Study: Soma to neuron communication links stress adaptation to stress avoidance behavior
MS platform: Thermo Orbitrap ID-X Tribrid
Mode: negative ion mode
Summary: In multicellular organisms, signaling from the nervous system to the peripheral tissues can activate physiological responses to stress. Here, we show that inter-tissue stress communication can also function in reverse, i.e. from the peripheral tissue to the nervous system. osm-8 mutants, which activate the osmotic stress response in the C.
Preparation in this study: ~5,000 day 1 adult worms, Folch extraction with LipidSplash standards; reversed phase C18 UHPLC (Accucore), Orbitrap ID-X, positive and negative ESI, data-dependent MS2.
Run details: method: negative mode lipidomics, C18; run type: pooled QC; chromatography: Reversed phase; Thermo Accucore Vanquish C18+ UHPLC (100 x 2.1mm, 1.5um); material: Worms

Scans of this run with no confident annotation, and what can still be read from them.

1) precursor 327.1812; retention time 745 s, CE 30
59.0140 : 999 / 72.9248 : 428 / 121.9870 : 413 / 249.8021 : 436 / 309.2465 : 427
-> The ion is C17H27O6-. This scan alone may not settle the call. The spectrum may be mixed.

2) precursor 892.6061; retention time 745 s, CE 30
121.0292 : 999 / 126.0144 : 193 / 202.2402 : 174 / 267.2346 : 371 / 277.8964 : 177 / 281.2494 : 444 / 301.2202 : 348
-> A weak lead: PC 40:6, C48H84NO8P, [M+CH3COO]-. This scan alone may not settle the call.
Peaks: m/z 281.2494 C18H33O2-; m/z 121.0292 C7H5O2-

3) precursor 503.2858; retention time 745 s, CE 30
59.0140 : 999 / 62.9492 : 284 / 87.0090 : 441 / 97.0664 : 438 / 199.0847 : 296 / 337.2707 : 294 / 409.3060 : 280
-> Tentative composition C25H43O10-. Another ion of the same compound would help confirm this. The spectrum may be mixed.
Peaks: m/z 97.0664 C6H9O-; m/z 87.0090 C3H3O3-; m/z 59.0140 C2H3O2-

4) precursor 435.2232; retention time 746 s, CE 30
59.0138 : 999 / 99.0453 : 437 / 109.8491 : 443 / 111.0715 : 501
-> The ion is C20H35O10-. This scan alone may not settle the call.
Peaks: m/z 99.0453 C5H7O2-; m/z 59.0138 C2H3O2-

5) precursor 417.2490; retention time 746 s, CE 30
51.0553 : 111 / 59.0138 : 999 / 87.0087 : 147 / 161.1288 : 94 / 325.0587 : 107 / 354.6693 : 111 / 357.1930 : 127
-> The ion is C21H37O8-. This scan alone may not settle the call. The spectrum may be mixed.
Peaks: m/z 87.0087 C3H3O3-; m/z 59.0138 C2H3O2-

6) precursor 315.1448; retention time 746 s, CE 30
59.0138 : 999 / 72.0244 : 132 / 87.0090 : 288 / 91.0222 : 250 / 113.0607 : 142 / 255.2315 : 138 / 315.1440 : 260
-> Tentative composition C15H23O7-. This scan alone may not settle the call. The spectrum may be mixed.
Peaks: m/z 315.1440 C15H23O7- (precursor); m/z 113.0607 C6H9O2-; m/z 87.0090 C3H3O3-; m/z 59.0138 C2H3O2-

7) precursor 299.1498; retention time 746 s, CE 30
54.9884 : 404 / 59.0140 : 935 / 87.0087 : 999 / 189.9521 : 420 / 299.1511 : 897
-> The ion is C15H23O6-. This scan alone may not settle the call. The spectrum may be mixed.
Peaks: m/z 299.1511 C15H23O6- (precursor); m/z 87.0087 C3H3O3-; m/z 59.0140 C2H3O2-

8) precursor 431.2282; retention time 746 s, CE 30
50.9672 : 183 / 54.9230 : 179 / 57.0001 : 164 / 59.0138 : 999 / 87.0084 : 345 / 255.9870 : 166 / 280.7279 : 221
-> The ion is C21H35O9-. This scan alone may not settle the call.
Peaks: m/z 87.0084 C3H3O3-; m/z 59.0138 C2H3O2-
